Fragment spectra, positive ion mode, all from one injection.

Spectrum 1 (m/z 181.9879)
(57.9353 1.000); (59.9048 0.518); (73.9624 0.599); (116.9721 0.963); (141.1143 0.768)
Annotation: Likely inorganic or metal-containing ion. Retention 1522 s. Collision energy 53.

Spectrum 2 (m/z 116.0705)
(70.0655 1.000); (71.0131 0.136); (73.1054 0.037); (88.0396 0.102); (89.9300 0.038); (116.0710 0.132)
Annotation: Peaks explained: 88.0396 C3H6NO2+, 71.0131 C3H3O2+, 70.0655 C4H8N+. [M+H]+ of C5H9NO2; best candidate, uncertain: Proline, O=C(O)C1CCCN1. Class: Carboxylic acids and derivatives. Retention 1512 s. Collision energy 53.
Structure candidates for C5H9NO2 [M+H]+, most likely first: Proline, O=C(O)C1CCCN1 0.59; none of these 0.41

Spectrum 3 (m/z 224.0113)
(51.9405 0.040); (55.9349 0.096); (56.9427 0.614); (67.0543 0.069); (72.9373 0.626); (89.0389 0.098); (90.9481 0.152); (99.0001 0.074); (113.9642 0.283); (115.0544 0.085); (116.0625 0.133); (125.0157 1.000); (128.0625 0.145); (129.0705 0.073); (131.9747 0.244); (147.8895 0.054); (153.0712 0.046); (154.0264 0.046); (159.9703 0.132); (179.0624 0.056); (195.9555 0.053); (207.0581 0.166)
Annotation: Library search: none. Formula: undetermined. The spectrum may be mixed. Retention 1516 s. Collision energy 53.

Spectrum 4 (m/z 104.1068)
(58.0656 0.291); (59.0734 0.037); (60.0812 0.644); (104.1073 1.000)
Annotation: Main product ions: 60.0812 C3H10N+, 58.0656 C3H8N+. [M]+ of C5H14NO; best candidate, uncertain: Choline, C[N+](C)(C)CCO. Class: Organonitrogen compounds. Retention 1518 s. Collision energy 53.
Structure candidates for C5H14NO [M]+, most likely first: Choline, C[N+](C)(C)CCO 0.67; none of these 0.33

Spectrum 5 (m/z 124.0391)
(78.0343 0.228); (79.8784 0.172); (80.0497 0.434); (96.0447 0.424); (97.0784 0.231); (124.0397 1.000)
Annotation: Main product ions: 96.0447 C5H6NO+, 80.0497 C5H6N+, 78.0343 C5H4N+. [M+H]+ of C6H5NO2; a weak lead is nicotinic acid, O=C(O)c1cccnc1 or something close to it. Class: Pyridines and derivatives. The spectrum may be mixed. Retention 1519 s. Collision energy 53.
Structure candidates for C6H5NO2 [M+H]+, most likely first: nicotinic acid, O=C(O)c1cccnc1 0.48; Isonicotinic acid, O=C(O)c1ccncc1 0.13; none of these 0.39

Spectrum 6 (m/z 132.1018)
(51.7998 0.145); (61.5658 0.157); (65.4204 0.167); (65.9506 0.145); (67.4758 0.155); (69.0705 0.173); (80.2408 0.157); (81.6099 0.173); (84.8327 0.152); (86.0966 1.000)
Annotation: Peaks explained: 86.0966 C5H12N+, 69.0705 C5H9+. Ion C6H14NO2+, likely [M+H]+ of C6H13NO2; structure open. Some main peaks are unassigned, so the spectrum may be mixed. Retention 1512 s. Collision energy 53.

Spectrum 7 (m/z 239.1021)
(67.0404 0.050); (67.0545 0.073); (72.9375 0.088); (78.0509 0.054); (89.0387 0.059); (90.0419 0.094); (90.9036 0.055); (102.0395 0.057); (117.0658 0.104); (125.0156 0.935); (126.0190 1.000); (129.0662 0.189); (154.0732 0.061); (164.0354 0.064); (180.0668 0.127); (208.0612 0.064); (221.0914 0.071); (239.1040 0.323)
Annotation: Ion formula C13H17ClNO+; adduct and structure open. The selected precursor is its M+1 isotope peak. Retention 1515 s. Collision energy 53.

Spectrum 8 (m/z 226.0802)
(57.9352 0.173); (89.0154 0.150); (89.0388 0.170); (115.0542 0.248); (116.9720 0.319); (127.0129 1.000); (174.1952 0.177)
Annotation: Ion formula C12H15ClNO+; adduct and structure open. The selected precursor is its M+2 isotope peak. Retention 1519 s. Collision energy 53.

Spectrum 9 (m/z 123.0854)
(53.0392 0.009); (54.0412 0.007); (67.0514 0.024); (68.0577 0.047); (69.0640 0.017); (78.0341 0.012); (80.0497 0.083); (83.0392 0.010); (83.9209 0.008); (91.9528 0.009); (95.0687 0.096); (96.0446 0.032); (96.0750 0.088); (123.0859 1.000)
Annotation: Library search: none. Formula: undetermined. Losses from the precursor: HCN to 96.0750. Retention 1515 s. Collision energy 53.

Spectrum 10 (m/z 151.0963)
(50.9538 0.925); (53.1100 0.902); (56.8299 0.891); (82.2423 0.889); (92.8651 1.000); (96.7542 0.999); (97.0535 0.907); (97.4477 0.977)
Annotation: Ion C6H15O4+, likely [M+H]+ of C6H14O4; structure open. Some main peaks are unassigned, so the spectrum may be mixed. Retention 1522 s. Collision energy 53.

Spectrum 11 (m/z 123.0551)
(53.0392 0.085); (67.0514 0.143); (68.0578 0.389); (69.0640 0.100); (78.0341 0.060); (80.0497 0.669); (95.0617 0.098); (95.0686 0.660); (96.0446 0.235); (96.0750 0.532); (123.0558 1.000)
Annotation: Main product ions: 96.0446 C5H6NO+, 95.0617 C5H7N2+, 80.0497 C5H6N+, 78.0341 C5H4N+, 53.0392 C4H5+. C6H6N2O, seen as [M+H]+; assigned to Nicotinamide, NC(=O)c1cccnc1. The spectrum may be mixed. Retention 1515 s. Collision energy 53.

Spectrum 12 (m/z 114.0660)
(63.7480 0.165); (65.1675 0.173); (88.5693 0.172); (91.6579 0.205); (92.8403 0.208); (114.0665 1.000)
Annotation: Ion formula C4H8N3O+; adduct and structure open. This scan alone may not settle the call. The spectrum may be mixed. Retention 1515 s. Collision energy 53.

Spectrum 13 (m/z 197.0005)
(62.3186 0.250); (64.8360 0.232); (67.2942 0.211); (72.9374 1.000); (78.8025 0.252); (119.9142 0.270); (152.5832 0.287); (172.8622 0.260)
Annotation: Likely inorganic or metal-containing ion. This scan alone may not settle the call. Retention 1522 s. Collision energy 53.

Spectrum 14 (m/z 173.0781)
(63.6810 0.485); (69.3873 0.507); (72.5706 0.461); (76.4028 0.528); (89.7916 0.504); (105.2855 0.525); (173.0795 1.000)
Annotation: Tentative composition C6H14NaO4+. Another ion of the same compound would help confirm this. Some main peaks are unassigned, so the spectrum may be mixed. Retention 1519 s. Collision energy 53.

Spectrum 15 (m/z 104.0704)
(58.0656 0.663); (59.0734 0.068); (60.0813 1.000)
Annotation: Fragments: 60.0813 C3H10N+, 58.0656 C3H8N+. Ion C4H10NO2+, likely [M+H]+ of C4H9NO2; structure open. The spectrum may be mixed. Retention 1522 s. Collision energy 53.

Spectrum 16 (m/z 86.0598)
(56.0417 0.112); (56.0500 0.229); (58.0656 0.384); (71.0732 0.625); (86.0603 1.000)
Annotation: Fragment formulas: 58.0656 C3H8N+, 56.0500 C3H6N+. Ion C4H8NO+, likely [M+H]+ of C4H7NO; structure open. The spectrum may be mixed. Retention 1519 s. Collision energy 53.

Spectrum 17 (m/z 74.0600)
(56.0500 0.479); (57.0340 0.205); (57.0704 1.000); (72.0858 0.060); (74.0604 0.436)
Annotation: Tentative composition C3H8NO+. This spectrum alone may not be enough to confirm it. The spectrum may be mixed. Retention 1512 s. Collision energy 53.

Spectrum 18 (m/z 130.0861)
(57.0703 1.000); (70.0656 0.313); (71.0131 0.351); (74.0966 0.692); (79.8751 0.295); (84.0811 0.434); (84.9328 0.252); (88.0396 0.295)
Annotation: Fragment formulas: 84.0811 C5H10N+, 74.0966 C4H12N+, 71.0131 C3H3O2+, 57.0703 C4H9+. Ion C6H12NO2+, likely [M+H]+ of C6H11NO2; structure open. The spectrum may be mixed. Retention 1522 s. Collision energy 53.
Structure candidates for C6H11NO2 [M+H]+, most likely first: 2-iminohexanoic acid, CCCCC(=N)C(=O)O 0.04; 2-imino-3-methylpentanoic acid, CCC(C)C(=N)C(=O)O 0.04; Pipecolic acid, O=C(O)C1CCCCN1 0.03; none of these 0.89

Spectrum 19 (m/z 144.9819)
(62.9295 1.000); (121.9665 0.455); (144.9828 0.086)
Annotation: Likely inorganic or metal-containing ion. Retention 1518 s. Collision energy 53.

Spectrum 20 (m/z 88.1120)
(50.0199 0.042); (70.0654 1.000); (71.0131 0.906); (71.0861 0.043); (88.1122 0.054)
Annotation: Ion formula C5H14N+; adduct and structure open. The spectrum may be mixed. Retention 1512 s. Collision energy 53.

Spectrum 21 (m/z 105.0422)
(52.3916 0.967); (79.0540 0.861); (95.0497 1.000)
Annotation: Ion formula C4H6N2Na+; adduct and structure open. Another ion of the same compound would help confirm this. Retention 1522 s. Collision energy 53.

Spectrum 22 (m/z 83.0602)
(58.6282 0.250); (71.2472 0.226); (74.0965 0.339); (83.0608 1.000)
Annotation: Ion formula C4H7N2+; adduct and structure open. This scan alone may not settle the call. Retention 1525 s. Collision energy 53.

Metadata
Species: Rattus norvegicus
Mass spectrometer: Thermo Q Exactive Orbitrap
Preparation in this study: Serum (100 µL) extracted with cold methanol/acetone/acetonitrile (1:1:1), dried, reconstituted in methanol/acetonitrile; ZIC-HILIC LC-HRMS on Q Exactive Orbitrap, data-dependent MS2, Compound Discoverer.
Sample: material: serum; time: 3 weeks treatment; health: chronic social isolation (depression model); treatment: fluoxetine; dose: 15 mg/kg/day
Dataset: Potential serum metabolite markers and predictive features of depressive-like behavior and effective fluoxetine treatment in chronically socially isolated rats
